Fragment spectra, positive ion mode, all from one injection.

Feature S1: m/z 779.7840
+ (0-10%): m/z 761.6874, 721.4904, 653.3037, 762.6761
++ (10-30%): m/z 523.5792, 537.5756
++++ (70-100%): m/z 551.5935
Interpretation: Ion formula probably C51H103O4+. A better scan would help confirm this. Eluted at 1835 s.

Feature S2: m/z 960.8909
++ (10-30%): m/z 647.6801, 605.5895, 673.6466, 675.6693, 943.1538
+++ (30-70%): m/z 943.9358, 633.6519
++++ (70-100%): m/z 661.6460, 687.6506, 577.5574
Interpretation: Ion formula probably C61H118NO6+. Eluted at 1817 s.

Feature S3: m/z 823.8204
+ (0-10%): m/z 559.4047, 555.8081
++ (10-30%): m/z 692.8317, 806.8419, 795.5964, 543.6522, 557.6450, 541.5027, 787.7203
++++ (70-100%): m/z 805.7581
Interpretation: Ion formula probably C52H107N2O4+. A better scan would help confirm this. Eluted at 1799 s.

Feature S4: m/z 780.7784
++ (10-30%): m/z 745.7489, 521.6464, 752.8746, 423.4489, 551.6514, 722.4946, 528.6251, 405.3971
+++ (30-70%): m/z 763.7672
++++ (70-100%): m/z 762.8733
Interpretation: Ion formula probably C50H102NO4+. A better scan would help confirm this. Eluted at 1776 s.

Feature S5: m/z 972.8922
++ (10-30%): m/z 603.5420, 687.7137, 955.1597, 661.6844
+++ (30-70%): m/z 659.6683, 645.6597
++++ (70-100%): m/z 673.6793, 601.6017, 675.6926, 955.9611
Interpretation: Ion formula probably C62H118NO6+. Eluted at 1807 s.

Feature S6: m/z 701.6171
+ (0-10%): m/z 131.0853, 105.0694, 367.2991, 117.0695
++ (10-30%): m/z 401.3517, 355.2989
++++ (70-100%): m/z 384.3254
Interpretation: [M+H]+ of C44H80N2O4; a weak lead is CCCCCCC(O)CCCCCCCCCCC(=O)NCc1cccc(CNC(=O)CCCCCCCCCCC(O)CCCCCC)c1 or something close to it. Class: Fatty Acyls. (p = 0.54). Eluted at 1805 s.
Structure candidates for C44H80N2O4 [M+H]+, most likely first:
CCCCCCC(O)CCCCCCCCCCC(=O)NCc1cccc(CNC(=O)CCCCCCCCCCC(O)CCCCCC)c1 54%
not listed 46%
Peak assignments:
401.3517 = C26H45N2O+
384.3254 = C26H42NO+
367.2991 = C26H39O+
355.2989 = C25H39O+
131.0853 = C10H11+
105.0694 = C8H9+

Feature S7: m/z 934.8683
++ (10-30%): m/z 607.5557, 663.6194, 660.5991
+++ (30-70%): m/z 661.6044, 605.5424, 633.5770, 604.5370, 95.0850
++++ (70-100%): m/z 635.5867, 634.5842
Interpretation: Ion formula probably C59H114NO6+. The selected precursor is its M+2 isotope peak. Eluted at 1778 s.

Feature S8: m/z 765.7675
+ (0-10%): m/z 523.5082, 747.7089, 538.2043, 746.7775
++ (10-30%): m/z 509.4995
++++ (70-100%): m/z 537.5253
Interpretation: Ion formula probably C50H101O4+. A better scan would help confirm this. Eluted at 1792 s.

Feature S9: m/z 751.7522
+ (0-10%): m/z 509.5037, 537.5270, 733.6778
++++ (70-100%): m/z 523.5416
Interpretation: Ion formula probably C49H99O4+. (p = 0.71). Eluted at 1791 s.
Peak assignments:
523.5416 = C35H71O2+

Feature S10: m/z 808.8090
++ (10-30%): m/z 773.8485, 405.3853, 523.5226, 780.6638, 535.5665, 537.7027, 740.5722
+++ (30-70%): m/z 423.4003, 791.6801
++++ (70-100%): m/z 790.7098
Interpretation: Ion formula probably C52H106NO4+. A better scan would help confirm this. Eluted at 1803 s.

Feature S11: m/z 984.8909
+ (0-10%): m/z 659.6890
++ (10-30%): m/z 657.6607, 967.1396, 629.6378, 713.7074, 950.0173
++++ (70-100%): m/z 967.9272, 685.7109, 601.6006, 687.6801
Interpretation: Ion formula probably C63H118NO6+. Eluted at 1774 s.

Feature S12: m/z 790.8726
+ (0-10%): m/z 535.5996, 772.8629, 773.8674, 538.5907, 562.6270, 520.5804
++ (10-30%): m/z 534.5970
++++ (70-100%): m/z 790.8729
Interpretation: [M+H]+ of C54H111NO; a weak lead is N,N-dioctadecyloctadecan-1-amine oxide, CCCCCCCCCCCCCCCCCC[N+]([O-])(CCCCCCCCCCCCCCCCCC)CCCCCCCCCCCCCCCCCC or something close to it. (p = 0.60). Eluted at 1793 s.
Structure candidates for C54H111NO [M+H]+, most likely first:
N,N-dioctadecyloctadecan-1-amine oxide, CCCCCCCCCCCCCCCCCC[N+]([O-])(CCCCCCCCCCCCCCCCCC)CCCCCCCCCCCCCCCCCC 60%
not listed 40%
Peak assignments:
790.8729 = C54H112NO+ (precursor)
772.8629 = C54H110N+
562.6270 = C39H80N+
538.5907 = C36H76NO+
534.5970 = C37H76N+
520.5804 = C36H74N+

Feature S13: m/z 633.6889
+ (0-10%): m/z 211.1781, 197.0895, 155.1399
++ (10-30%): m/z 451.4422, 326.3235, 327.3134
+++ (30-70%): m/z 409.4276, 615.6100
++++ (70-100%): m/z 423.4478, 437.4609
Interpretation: Ion formula probably C44H89O+. A better scan would help confirm this. Much of the strong signal is not assigned to this ion. Eluted at 1809 s.

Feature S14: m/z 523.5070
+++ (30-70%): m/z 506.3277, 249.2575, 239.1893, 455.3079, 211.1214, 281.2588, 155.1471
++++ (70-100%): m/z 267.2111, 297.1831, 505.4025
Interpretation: Ion formula probably C34H67O3+. Eluted at 1782 s.

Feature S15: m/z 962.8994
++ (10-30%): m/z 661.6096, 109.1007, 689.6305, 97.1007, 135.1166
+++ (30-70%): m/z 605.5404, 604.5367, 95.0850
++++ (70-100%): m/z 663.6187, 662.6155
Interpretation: Ion formula probably C61H118NO6+. The selected precursor is its M+2 isotope peak. Eluted at 1830 s.

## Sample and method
Source given for the study: soil microbial community
Acquired on: LTQ Orbitrap Velos Pro
Treatment: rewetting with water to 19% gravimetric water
Material: arid grassland soil
Time: 90 min after wet-up
Method: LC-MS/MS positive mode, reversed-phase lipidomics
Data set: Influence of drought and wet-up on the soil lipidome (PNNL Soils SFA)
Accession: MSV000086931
